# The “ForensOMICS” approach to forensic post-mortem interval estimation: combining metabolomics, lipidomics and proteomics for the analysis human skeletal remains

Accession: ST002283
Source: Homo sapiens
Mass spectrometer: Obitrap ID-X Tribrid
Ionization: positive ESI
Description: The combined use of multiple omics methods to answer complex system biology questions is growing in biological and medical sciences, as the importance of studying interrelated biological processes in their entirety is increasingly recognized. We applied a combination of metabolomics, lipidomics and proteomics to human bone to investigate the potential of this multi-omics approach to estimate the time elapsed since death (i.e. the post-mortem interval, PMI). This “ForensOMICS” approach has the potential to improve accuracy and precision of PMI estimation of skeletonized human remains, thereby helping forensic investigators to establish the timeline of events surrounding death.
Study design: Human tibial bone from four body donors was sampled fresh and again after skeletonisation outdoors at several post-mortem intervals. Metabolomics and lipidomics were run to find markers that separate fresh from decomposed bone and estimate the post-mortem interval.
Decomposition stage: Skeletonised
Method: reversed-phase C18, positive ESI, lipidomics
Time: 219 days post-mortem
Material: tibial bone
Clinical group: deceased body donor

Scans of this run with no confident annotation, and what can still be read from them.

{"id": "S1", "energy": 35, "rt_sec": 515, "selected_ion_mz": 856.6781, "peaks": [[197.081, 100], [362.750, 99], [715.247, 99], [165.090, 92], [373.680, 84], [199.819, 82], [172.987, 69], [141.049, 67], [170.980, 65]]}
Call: A weak lead: PE 44:2, C49H94NO8P, [M+H]+.

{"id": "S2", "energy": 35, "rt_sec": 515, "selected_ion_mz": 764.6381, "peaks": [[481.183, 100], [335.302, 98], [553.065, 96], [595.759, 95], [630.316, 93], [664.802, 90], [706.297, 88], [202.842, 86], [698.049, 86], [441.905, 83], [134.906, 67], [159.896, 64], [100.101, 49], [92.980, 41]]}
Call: Best ion formula, uncertain: C46H86NO7+. This scan alone may not settle the call. Much of the strong signal is not assigned to this ion.

{"id": "S3", "energy": 35, "rt_sec": 515, "selected_ion_mz": 948.7765, "peaks": [[133.085, 100], [931.693, 54], [177.112, 50], [341.341, 34, "C22H45O2+"], [765.345, 27], [221.137, 24], [617.116, 23], [117.090, 21, "C6H13O2+"], [407.716, 19], [303.855, 19], [618.416, 19], [187.994, 19], [168.017, 17], [197.002, 15], [131.085, 14, "C10H11+"], [131.070, 12, "C6H11O3+"], [108.911, 11]]}
Call: A weak lead: PA O-54:6, C57H103O7P, [M+NH4]+. Estimated probability 0.67.
